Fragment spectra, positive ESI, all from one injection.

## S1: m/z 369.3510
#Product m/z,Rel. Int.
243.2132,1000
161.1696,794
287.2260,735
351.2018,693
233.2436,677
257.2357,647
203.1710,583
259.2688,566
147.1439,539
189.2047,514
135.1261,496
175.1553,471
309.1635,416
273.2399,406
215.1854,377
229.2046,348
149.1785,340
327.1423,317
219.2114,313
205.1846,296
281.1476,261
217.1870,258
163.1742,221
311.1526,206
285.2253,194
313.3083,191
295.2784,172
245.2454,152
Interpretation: The ion is C27H45+. A better scan would help confirm this. Some main peaks are unassigned, so the spectrum may be mixed. Observed at 31.5 min.

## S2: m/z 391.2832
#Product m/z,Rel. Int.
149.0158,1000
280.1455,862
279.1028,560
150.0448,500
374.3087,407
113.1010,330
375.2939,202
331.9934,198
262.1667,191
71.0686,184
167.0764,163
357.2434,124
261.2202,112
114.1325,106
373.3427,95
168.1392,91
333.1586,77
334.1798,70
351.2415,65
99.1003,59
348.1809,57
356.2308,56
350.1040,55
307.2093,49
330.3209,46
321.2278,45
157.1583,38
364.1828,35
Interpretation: Tentative composition C24H39O4+. Some main peaks are unassigned, so the spectrum may be mixed. Observed at 33.1 min.

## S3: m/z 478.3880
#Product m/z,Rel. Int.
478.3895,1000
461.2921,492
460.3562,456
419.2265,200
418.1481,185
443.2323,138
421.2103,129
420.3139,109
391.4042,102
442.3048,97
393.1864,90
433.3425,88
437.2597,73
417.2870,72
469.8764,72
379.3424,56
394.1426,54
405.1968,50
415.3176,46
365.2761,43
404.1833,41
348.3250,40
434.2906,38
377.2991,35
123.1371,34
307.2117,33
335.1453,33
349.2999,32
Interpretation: Tentative composition C29H52NO4+. A better scan would help confirm this. Observed at 31.6 min.

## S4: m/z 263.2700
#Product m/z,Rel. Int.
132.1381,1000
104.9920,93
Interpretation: Tentative composition C14H35N2O2+. Observed at 30.4 min.
Assigned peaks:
  132.1381 C7H18NO+

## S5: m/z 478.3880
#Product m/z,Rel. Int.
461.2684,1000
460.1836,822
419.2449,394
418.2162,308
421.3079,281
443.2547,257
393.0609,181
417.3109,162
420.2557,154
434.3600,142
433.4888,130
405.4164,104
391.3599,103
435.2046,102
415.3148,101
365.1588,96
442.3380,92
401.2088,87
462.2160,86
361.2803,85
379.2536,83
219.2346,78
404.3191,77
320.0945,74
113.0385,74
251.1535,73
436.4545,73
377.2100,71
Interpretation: Tentative composition C29H52NO4+. Observed at 33.0 min.

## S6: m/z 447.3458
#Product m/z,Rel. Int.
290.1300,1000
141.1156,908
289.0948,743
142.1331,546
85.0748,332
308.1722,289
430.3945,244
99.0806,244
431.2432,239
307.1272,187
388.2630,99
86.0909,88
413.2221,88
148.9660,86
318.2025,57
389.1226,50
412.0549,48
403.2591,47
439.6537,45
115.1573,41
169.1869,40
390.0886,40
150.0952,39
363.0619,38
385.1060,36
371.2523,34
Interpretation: Tentative composition C28H47O4+. Some main peaks are unassigned, so the spectrum may be mixed. Observed at 30.8 min.

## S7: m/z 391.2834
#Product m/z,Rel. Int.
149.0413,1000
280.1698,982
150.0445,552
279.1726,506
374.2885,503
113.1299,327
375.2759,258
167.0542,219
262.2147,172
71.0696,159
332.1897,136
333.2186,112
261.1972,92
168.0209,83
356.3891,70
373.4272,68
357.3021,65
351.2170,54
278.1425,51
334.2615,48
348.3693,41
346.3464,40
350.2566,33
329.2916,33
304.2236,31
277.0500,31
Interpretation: The ion is C24H39O4+. A better scan would help confirm this. Some main peaks are unassigned, so the spectrum may be mixed. Observed at 30.9 min.

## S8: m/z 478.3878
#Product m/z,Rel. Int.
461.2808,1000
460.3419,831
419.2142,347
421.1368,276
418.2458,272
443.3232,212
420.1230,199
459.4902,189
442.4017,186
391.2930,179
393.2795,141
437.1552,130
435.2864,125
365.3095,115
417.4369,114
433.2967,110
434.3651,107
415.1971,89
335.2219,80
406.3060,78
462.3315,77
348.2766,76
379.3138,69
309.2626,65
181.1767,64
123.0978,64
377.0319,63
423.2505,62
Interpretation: Tentative composition C29H52NO4+. Observed at 30.9 min.

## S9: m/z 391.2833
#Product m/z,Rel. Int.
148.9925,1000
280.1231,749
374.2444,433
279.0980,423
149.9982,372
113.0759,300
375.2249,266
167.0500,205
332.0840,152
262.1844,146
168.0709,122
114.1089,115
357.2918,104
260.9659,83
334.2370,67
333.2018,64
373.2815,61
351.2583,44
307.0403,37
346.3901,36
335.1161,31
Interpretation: The ion is C24H39O4+. A better scan would help confirm this. Some main peaks are unassigned, so the spectrum may be mixed. Observed at 32.2 min.

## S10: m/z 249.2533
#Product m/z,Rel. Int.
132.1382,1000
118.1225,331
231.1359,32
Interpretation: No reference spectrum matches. Formula: undetermined. Fragments with one fitting formula: 132.1382 C7H18NO+, 118.1225 C6H16NO+. Observed at 32.7 min.

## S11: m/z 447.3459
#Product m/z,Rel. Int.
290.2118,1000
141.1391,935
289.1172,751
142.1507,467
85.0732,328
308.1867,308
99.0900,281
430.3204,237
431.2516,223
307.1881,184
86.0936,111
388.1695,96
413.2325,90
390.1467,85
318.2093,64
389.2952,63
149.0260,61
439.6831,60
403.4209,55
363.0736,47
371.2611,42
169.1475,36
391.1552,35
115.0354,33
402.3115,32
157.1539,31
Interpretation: Tentative composition C28H47O4+. A better scan would help confirm this. Some main peaks are unassigned, so the spectrum may be mixed. Observed at 32.2 min.

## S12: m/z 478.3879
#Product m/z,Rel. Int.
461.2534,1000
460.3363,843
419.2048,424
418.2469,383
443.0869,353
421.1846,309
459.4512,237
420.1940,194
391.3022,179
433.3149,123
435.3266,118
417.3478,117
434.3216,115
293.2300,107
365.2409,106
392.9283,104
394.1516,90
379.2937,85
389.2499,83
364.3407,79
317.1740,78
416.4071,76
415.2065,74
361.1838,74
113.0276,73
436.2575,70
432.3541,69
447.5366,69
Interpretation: Tentative composition C29H52NO4+. A better scan would help confirm this. Observed at 31.2 min.

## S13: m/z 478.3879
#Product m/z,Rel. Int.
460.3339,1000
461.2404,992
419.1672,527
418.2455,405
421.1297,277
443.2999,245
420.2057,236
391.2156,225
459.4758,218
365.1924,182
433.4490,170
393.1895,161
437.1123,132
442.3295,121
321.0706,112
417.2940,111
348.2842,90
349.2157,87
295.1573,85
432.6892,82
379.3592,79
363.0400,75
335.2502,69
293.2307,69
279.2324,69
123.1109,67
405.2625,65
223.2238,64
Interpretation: Tentative composition C29H52NO4+. Observed at 32.3 min.

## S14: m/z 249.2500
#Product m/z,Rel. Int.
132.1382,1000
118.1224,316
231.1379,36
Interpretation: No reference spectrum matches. Formula: undetermined. Observed at 31.3 min.

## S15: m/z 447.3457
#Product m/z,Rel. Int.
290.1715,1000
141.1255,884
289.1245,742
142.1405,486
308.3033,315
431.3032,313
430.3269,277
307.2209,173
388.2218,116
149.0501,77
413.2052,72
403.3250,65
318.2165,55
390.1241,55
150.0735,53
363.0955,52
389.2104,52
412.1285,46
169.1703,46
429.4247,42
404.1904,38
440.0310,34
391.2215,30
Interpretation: Tentative composition C28H47O4+. Some main peaks are unassigned, so the spectrum may be mixed. Observed at 31.3 min.

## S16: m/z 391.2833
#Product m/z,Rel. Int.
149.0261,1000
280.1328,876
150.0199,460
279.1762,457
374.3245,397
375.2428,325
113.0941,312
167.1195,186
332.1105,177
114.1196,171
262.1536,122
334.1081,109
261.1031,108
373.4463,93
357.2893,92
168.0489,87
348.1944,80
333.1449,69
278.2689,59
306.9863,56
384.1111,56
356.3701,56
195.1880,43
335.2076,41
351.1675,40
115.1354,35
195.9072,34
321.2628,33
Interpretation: Tentative composition C24H39O4+. Some main peaks are unassigned, so the spectrum may be mixed. Observed at 31.5 min.

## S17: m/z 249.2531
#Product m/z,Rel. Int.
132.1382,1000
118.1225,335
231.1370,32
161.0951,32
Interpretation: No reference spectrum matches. Formula: undetermined. Fragments with one fitting formula: 132.1382 C7H18NO+, 118.1225 C6H16NO+. Observed at 30.5 min.

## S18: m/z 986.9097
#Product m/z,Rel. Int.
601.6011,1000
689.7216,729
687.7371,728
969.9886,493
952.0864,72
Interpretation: Tentative composition C63H120NO6+. A better scan would help confirm this. Observed at 30.4 min.

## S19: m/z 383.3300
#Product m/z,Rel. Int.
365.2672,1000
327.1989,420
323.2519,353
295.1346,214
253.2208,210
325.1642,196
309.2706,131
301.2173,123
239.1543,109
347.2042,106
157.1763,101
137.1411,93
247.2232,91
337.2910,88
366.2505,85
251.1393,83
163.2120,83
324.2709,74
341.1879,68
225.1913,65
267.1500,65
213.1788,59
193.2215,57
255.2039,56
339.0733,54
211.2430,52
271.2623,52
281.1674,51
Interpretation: Tentative composition C27H43O+. A better scan would help confirm this. Observed at 32.2 min.

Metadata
Mass spectrometer: LTQ Velos ETD
Run type: pooled QC
Method: LC-MS/MS lipidomics, positive mode
Title: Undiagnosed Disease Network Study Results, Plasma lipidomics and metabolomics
